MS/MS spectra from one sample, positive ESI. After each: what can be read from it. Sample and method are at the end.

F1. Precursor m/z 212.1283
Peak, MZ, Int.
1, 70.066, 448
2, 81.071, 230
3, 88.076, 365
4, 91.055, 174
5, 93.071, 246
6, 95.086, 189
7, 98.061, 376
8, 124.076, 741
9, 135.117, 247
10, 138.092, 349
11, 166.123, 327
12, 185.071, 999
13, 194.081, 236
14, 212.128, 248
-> Ion formula C11H18NO3+; adduct and structure open. Retention 8.2 min.
Peak formulas, by exact mass: 70.066: C4H8N+ | 81.071: C6H9+ | 88.076: C4H10NO+ | 91.055: C7H7+ | 93.071: C7H9+ | 95.086: C7H11+ | 98.061: C5H8NO+ | 124.076: C7H10NO+ | 135.117: C10H15+ | 138.092: C8H12NO+ | 166.123: C10H16NO+ | 212.128: C11H18NO3+ (precursor)

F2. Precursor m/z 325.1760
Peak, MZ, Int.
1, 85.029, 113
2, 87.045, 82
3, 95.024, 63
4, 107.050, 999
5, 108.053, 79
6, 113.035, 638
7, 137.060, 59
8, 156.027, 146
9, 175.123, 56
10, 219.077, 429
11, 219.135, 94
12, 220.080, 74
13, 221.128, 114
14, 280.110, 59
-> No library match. Ranked ion formulas (unconfirmed): C16H25N2O5+ (55% of fragment height). Small ions: 113.035 C4H5N2O2+, 107.050 C7H7O+, 95.024 C4H3N2O+, 85.029 C4H5O2+. Retention 8.2 min.

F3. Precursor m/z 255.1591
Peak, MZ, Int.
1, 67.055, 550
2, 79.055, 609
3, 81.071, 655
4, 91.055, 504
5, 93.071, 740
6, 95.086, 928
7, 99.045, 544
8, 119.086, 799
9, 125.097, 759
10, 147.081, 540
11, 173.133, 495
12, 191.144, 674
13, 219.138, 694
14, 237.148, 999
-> Likely formula C14H22O4 ([M+H]+, ion C14H23O4+). Retention 8.3 min.
Peak formulas, by exact mass: 67.055: C5H7+ | 79.055: C6H7+ | 81.071: C6H9+ | 91.055: C7H7+ | 93.071: C7H9+ | 95.086: C7H11+ | 99.045: C5H7O2+ | 119.086: C9H11+ | 125.097: C8H13O+ | 173.133: C13H17+ | 191.144: C13H19O+ | 219.138: C14H19O2+

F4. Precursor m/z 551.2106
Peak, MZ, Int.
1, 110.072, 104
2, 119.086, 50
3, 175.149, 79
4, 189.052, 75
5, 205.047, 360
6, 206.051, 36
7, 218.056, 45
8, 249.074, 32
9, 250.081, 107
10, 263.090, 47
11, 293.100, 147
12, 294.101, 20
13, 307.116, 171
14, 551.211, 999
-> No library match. Formula: undetermined. Small ions: 119.086 C9H11+, 110.072 C5H8N3+. Often a marker: 110.072 (histidine immonium); isomers are possible. Retention 8.3 min.

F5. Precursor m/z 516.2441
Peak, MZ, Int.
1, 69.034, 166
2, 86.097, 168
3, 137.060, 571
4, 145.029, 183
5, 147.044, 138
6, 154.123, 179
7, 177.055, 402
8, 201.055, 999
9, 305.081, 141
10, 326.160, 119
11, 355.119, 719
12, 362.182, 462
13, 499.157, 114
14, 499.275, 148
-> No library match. Formula: undetermined. Small ions: 86.097 C5H12N+. Often a marker: 86.097 (leucine or isoleucine immonium); isomers are possible. Retention 8.3 min.

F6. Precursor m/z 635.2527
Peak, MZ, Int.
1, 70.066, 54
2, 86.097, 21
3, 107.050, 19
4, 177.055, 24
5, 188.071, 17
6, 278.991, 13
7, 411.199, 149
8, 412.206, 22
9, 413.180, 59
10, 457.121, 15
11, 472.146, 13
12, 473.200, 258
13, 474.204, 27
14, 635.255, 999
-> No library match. Formula: undetermined. Small ions: 107.050 C7H7O+, 86.097 C5H12N+, 70.066 C4H8N+. Often a marker: 70.066 (proline immonium); isomers are possible. Retention 8.3 min.

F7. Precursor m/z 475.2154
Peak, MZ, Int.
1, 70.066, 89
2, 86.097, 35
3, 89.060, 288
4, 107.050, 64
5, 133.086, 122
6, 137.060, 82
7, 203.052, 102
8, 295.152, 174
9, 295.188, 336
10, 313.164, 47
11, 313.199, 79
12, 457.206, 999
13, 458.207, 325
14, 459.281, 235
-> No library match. Formula: undetermined. Neutral losses: H2O to 457.206, C6H12O6 to 295.152. Small ions: 133.086 C6H13O3+, 107.050 C7H7O+, 89.060 C4H9O2+, 70.066 C4H8N+. Often a marker: 89.060 (polyethylene glycol unit); isomers are possible. Retention 8.2 min.

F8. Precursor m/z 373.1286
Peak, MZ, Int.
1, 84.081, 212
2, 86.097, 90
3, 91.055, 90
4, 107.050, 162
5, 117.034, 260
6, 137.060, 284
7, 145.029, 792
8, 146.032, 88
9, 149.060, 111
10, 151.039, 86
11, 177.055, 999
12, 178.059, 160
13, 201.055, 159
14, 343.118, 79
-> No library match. Formula: undetermined. Small ions: 151.039 C8H7O3+, 107.050 C7H7O+, 91.055 C7H7+, 86.097 C5H12N+, 84.081 C5H10N+. Often a marker: 84.081 (lysine or pipecolate immonium); isomers are possible. Retention 8.3 min.

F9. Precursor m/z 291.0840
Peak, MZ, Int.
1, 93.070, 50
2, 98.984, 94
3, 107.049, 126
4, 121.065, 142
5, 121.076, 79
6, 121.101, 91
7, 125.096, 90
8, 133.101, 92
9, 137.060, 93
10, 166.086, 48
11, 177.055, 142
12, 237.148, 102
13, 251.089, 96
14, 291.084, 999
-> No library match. Formula: undetermined. Small ions: 133.101 C10H13+, 121.101 C9H13+, 121.076 C7H9N2+, 121.065 C8H9O+, 107.049 C7H7O+, 93.070 C7H9+. Retention 8.2 min.

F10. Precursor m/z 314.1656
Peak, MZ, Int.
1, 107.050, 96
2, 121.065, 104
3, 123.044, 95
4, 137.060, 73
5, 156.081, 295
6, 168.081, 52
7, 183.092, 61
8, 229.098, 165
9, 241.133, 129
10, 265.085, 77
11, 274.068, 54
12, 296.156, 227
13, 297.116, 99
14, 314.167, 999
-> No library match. Formula: undetermined. Neutral losses: H2O to 296.156. Small ions: 156.081 C11H10N+, 107.050 C7H7O+. Retention 8.3 min.

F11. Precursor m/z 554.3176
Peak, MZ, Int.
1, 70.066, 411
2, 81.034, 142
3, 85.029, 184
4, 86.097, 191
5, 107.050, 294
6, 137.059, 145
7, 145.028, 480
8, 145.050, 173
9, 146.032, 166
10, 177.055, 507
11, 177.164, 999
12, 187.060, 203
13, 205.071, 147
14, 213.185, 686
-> Tentative composition C25H48NO12+. Retention 8.3 min.
Peak formulas, by exact mass: 81.034: C5H5O+ | 85.029: C4H5O2+ | 107.050: C7H7O+ | 145.028: C9H5O2+ | 145.050: C6H9O4+ | 177.055: C10H9O3+ | 177.164: C13H21+ | 187.060: C8H11O5+ | 205.071: C8H13O6+ | 213.185: C13H25O2+

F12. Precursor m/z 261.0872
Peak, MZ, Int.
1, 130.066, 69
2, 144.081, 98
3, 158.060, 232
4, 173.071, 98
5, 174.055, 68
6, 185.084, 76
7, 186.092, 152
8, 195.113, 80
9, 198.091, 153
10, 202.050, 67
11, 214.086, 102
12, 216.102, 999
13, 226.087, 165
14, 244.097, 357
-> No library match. Formula: undetermined. Small ions: 158.060 C10H8NO+, 144.081 C10H10N+, 130.066 C9H8N+. Retention 8.3 min.

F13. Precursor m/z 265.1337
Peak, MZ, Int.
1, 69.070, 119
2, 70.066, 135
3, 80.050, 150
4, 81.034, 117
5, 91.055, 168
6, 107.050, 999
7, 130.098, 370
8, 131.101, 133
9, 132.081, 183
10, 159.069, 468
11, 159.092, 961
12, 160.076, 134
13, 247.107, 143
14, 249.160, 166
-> Tentative composition C17H17N2O+. Retention 8.3 min.
Peak formulas, by exact mass: 69.070: C5H9+ | 70.066: C4H8N+ | 80.050: C5H6N+ | 81.034: C5H5O+ | 91.055: C7H7+ | 107.050: C7H7O+ | 132.081: C9H10N+ | 159.069: C10H9NO+• | 159.092: C10H11N2+ | 160.076: C10H10NO+

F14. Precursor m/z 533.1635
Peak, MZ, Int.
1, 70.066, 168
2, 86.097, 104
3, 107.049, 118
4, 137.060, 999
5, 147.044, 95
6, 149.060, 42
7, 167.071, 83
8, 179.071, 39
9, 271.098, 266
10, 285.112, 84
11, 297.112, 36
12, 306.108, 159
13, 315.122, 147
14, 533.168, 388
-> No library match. Formula: undetermined. Small ions: 107.049 C7H7O+, 86.097 C5H12N+, 70.066 C4H8N+. Often a marker: 70.066 (proline immonium); isomers are possible. Retention 8.3 min.

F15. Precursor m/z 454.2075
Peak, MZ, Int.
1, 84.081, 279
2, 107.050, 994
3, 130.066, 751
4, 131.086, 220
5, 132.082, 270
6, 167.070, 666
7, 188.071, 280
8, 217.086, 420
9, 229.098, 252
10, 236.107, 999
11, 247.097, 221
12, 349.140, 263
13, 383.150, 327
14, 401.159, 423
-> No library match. Formula: undetermined. Small ions: 132.082 C9H10N+, 131.086 C10H11+, 130.066 C9H8N+, 107.050 C7H7O+, 84.081 C5H10N+. Often a marker: 130.066 (indole methylene), 84.081 (lysine or pipecolate immonium); isomers are possible. Retention 8.2 min.

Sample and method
Source: Cyrtopodium glutiniferum
MS platform: Q Exactive Plus
Preparation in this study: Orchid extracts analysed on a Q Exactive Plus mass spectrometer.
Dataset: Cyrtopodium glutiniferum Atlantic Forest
